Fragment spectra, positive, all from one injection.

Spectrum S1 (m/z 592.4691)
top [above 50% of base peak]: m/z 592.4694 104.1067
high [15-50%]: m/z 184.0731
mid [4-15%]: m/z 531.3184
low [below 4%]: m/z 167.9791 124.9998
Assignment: Likely formula C32H66NO6P ([M+H]+, ion C32H67NO6P+). Likely class: Glycerophospholipids. (p = 0.98). Eluted at 41.7 min.
Peak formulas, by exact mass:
- 104.1067 C5H14NO+
- 184.0731 C5H15NO4P+
- 592.4694 C32H67NO6P+ precursor

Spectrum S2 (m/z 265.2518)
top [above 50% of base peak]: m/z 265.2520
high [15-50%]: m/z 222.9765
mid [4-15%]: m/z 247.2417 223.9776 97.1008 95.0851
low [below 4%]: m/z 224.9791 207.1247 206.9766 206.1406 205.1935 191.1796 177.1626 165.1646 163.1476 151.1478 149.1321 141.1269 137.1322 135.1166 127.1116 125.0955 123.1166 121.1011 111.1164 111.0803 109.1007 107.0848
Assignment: Composition C18H33O+; not identified further. Likely class: Fatty Acyls. (p = 1.00). Eluted at 41.9 min.
Peak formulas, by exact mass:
- 95.0851 C7H11+
- 97.1008 C7H13+
- 107.0848 C8H11+
- 109.1007 C8H13+
- 111.0803 C7H11O+
- 111.1164 C8H15+
- 121.1011 C9H13+
- 123.1166 C9H15+
- 125.0955 C8H13O+
- 127.1116 C8H15O+
- 135.1166 C10H15+
- 137.1322 C10H17+
- 141.1269 C9H17O+
- 149.1321 C11H17+
- 151.1478 C11H19+
- 163.1476 C12H19+
- 177.1626 C13H21+
- 191.1796 C14H23+
- 247.2417 C18H31+
- 265.2520 C18H33O+ precursor

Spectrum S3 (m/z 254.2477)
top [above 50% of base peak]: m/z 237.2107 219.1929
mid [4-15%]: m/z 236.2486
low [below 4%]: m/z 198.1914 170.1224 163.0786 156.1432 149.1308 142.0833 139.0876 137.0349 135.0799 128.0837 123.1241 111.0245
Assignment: Composition C16H32NO+; not identified further. This scan alone may not settle the call. Eluted at 42.0 min.

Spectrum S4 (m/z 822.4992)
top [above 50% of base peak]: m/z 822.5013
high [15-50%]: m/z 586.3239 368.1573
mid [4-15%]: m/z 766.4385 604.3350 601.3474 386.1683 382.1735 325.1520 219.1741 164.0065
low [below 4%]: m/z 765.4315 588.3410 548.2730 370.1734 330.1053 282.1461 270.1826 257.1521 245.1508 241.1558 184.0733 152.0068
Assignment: Likely formula C48H69N3O7 ([M+Na]+, ion C48H69N3NaO7+). (p = 0.89). Eluted at 42.5 min.
Peak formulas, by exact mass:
- 164.0065 C4H3N3NaO3+
- 184.0733 C10H11NNaO+
- 219.1741 C15H23O+
- 241.1558 C15H22NaO+
- 245.1508 C14H22NaO2+
- 270.1826 C16H25NNaO+
- 282.1461 C16H21NNaO2+
- 325.1520 C17H22N2NaO3+
- 368.1573 C18H23N3NaO4+
- 370.1734 C18H25N3NaO4+
- 382.1735 C19H25N3NaO4+
- 386.1683 C18H25N3NaO5+
- 586.3239 C33H45N3NaO5+
- 601.3474 C36H50NaO6+
- 765.4315 C44H60N3NaO7+•
- 766.4385 C44H61N3NaO7+
- 822.5013 C48H69N3NaO7+ precursor
Chance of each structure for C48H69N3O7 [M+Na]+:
- CC(C)(C)c1cc(Cn2c(=O)n(Cc3cc(C(C)(C)C)c(O)c(C(C)(C)C)c3)c(=O)n(Cc3cc(C(C)(C)C)c(O)c(C(C)(C)CO)c3)c2=O)cc(C(C)(C)C)c1O (in silico): 0.07
- CC(C)(C)c1cc(Cn2c(=O)n(Cc3cc(C(C)(C)C)c(O)c(C(C)(C)C)c3)c(=O)n(C(O)c3cc(C(C)(C)C)c(O)c(C(C)(C)C)c3)c2=O)cc(C(C)(C)C)c1O (in silico): 0.04
- CC(C)(C)c1cc(Cn2c(=O)n(Cc3cc(C(C)(C)C)c(O)c(C(C)(C)C)c3)c(=O)n(Cc3cc(C(C)(C)C)c(O)c(C(C)(C)C)c3O)c2=O)cc(C(C)(C)C)c1O (in silico): 0.04
- none of these: 0.85

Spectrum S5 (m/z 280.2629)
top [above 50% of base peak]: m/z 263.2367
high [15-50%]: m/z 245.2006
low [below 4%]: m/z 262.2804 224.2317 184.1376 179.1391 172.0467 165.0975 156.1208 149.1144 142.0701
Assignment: Composition C18H34NO+; not identified further. This scan alone may not settle the call. (p = 0.98). Eluted at 42.6 min.
Peak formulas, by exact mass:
- 263.2367 C18H31O+

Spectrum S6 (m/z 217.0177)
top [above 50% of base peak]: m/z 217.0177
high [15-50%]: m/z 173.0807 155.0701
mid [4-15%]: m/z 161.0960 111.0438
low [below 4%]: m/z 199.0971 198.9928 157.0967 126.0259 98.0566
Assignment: Fragments with one fitting formula: 111.0438 C6H7O2+. Eluted at 42.6 min.

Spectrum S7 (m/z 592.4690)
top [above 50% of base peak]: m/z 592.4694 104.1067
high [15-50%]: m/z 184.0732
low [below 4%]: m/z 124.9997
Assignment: Likely formula C32H66NO6P ([M+H]+, ion C32H67NO6P+). Likely class: Glycerophospholipids. (p = 0.98). Eluted at 42.7 min.
Peak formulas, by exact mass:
- 104.1067 C5H14NO+
- 184.0732 C5H15NO4P+
- 592.4694 C32H67NO6P+ precursor

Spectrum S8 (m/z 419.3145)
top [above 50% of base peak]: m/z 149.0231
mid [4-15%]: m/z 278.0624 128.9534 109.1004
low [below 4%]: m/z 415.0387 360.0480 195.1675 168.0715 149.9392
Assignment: Likely formula C26H42O4 ([M+H]+, ion C26H43O4+). Likely class: Benzene and substituted derivatives. This scan alone may not settle the call. (p = 0.78). Eluted at 43.2 min.
Peak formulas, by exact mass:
- 109.1004 C8H13+
- 149.0231 C8H5O3+
Chance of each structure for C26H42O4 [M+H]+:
- Diisononyl phthalate, CC(C)CCCCCCOC(=O)c1ccccc1C(=O)OCCCCCCC(C)C: 0.16
- Octyl decyl phthalate, CCCCCCCCCCOC(=O)c1ccccc1C(=O)OCCCCCCCC: 0.05
- 2-O-(5-methylhexyl) 1-O-undecyl benzene-1,2-dicarboxylate, CCCCCCCCCCCOC(=O)c1ccccc1C(=O)OCCCCC(C)C: 0.04
- Dinonyl phthalate, CCCCCCCCCOC(=O)c1ccccc1C(=O)OCCCCCCCCC: 0.04
- 1-O-dodecyl 2-O-(4-methylpentyl) benzene-1,2-dicarboxylate, CCCCCCCCCCCCOC(=O)c1ccccc1C(=O)OCCCC(C)C: 0.04
- none of these: 0.67

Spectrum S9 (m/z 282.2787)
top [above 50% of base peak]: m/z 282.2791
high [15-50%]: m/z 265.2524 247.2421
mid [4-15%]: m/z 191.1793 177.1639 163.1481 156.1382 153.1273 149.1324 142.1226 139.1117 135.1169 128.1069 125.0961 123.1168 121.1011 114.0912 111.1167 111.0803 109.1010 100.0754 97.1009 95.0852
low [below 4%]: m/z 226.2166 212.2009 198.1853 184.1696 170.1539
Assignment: Tentatively the lipid FA 18:1 amide (C18H35NO, [M+H]+). (p = 0.61). Eluted at 43.5 min.
Peak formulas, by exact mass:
- 95.0852 C7H11+
- 97.1009 C7H13+
- 100.0754 C5H10NO+
- 109.1010 C8H13+
- 111.0803 C7H11O+
- 111.1167 C8H15+
- 114.0912 C6H12NO+
- 121.1011 C9H13+
- 123.1168 C9H15+
- 125.0961 C8H13O+
- 128.1069 C7H14NO+
- 135.1169 C10H15+
- 139.1117 C9H15O+
- 142.1226 C8H16NO+
- 149.1324 C11H17+
- 153.1273 C10H17O+
- 156.1382 C9H18NO+
- 170.1539 C10H20NO+
- 184.1696 C11H22NO+
- 198.1853 C12H24NO+
- 212.2009 C13H26NO+
- 226.2166 C14H28NO+
- 247.2421 C18H31+
- 265.2524 C18H33O+
- 282.2791 C18H36NO+ precursor

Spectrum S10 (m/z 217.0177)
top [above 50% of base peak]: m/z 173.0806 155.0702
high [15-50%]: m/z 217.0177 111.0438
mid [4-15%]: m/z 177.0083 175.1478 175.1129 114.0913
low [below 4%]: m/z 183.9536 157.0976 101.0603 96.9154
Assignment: Fragments with one fitting formula: 111.0438 C6H7O2+. Eluted at 43.6 min.

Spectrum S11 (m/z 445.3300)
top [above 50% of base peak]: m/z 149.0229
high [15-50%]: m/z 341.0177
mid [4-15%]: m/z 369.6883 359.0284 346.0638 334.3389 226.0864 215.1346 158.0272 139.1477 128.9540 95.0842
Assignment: Best ion formula, uncertain: C28H45O4+. This scan alone may not settle the call. (p = 0.83). Eluted at 43.7 min.
Peak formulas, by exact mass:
- 139.1477 C10H19+
- 149.0229 C8H5O3+

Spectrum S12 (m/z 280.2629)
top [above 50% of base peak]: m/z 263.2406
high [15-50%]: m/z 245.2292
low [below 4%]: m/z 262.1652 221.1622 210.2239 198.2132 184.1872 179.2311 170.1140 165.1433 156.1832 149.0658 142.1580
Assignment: Composition C18H34NO+; not identified further. This scan alone may not settle the call. Much of the strong signal is not assigned to this ion. Eluted at 43.7 min.

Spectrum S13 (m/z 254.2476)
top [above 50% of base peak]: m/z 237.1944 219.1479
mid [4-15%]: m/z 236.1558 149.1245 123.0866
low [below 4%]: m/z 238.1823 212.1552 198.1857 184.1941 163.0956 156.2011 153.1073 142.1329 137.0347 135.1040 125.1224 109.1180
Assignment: Composition C16H32NO+; not identified further. This scan alone may not settle the call. Much of the strong signal is not assigned to this ion. Eluted at 44.0 min.

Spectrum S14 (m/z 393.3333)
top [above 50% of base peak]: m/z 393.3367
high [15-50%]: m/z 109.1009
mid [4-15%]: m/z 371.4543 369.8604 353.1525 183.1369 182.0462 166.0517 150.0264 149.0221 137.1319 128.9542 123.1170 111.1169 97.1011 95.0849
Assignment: Best ion formula, uncertain: C25H45O3+. This scan alone may not settle the call. (p = 0.68). Eluted at 44.1 min.
Peak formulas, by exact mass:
- 95.0849 C7H11+
- 97.1011 C7H13+
- 109.1009 C8H13+
- 111.1169 C8H15+
- 123.1170 C9H15+
- 137.1319 C10H17+
- 183.1369 C11H19O2+
- 393.3367 C25H45O3+ precursor

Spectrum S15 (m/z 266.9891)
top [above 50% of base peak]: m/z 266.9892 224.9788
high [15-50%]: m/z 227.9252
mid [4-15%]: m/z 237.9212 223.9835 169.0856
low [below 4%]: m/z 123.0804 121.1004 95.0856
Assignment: Reads as inorganic or metal-containing ion. (p = 0.80). Eluted at 44.1 min.

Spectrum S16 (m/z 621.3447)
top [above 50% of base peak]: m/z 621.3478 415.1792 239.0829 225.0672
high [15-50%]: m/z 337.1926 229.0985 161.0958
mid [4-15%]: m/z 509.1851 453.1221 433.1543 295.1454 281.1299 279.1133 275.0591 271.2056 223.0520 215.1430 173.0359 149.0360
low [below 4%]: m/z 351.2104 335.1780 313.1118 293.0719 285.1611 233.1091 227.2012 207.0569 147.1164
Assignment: Candidate ion formulas, none certain: C34H55O6P2+ (score 0.41, explains 90%). Eluted at 44.3 min.

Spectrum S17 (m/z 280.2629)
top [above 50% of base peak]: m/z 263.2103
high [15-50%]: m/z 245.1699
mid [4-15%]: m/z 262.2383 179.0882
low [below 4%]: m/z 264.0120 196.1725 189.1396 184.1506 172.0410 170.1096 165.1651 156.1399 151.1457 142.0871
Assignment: Composition C18H34NO+; not identified further. This scan alone may not settle the call. Much of the strong signal is not assigned to this ion. Eluted at 44.9 min.

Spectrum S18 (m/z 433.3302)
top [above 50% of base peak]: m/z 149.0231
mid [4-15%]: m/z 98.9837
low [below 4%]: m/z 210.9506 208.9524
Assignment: Likely formula C27H44O4 ([M+H]+, ion C27H45O4+). Likely class: Benzene and substituted derivatives. (p = 0.76). Eluted at 45.3 min.
Peak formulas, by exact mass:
- 149.0231 C8H5O3+
Chance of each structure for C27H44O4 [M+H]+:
- 2-O-decyl 1-O-nonyl benzene-1,2-dicarboxylate, CCCCCCCCCCOC(=O)c1ccccc1C(=O)OCCCCCCCCC: 0.10
- none of these: 0.90

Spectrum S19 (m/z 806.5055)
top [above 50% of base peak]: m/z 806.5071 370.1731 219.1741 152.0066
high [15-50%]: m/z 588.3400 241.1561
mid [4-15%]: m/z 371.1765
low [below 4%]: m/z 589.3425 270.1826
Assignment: [M+Na]+ of C48H69N3O6; a weak lead is CC(C)Cc1cc(Cn2c(=O)n(Cc3cc(CC(C)C)c(O)c(C(C)(C)C)c3)c(=O)n(Cc3cc(CC(C)C)c(O)c(C(C)(C)C)c3)c2=O)cc(C(C)(C)C)c1O or something close to it. Likely class: Benzene and substituted derivatives. (p = 0.50). Eluted at 45.6 min.
Peak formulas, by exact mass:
- 152.0066 C3H3N3NaO3+
- 219.1741 C15H23O+
- 241.1561 C15H22NaO+
- 370.1731 C18H25N3NaO4+
- 806.5071 C48H69N3NaO6+ precursor
Chance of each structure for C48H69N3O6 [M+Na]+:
- Irganox 3114, CC(C)(C)c1cc(Cn2c(=O)n(Cc3cc(C(C)(C)C)c(O)c(C(C)(C)C)c3)c(=O)n(Cc3cc(C(C)(C)C)c(O)c(C(C)(C)C)c3)c2=O)cc(C(C)(C)C)c1O: 0.30
- CC(C)Cc1cc(Cn2c(=O)n(Cc3cc(CC(C)C)c(O)c(C(C)(C)C)c3)c(=O)n(Cc3cc(CC(C)C)c(O)c(C(C)(C)C)c3)c2=O)cc(C(C)(C)C)c1O: 0.03
- none of these: 0.67

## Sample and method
Organism or sample type: Homo sapiens
Mass spectrometer: LTQ Orbitrap Velos
Method: lipidomics, positive mode
Time: 7 hours
Treatment: MERS-CoV expressing RFP infection
Material: Calu-3 2B4 cells
Project: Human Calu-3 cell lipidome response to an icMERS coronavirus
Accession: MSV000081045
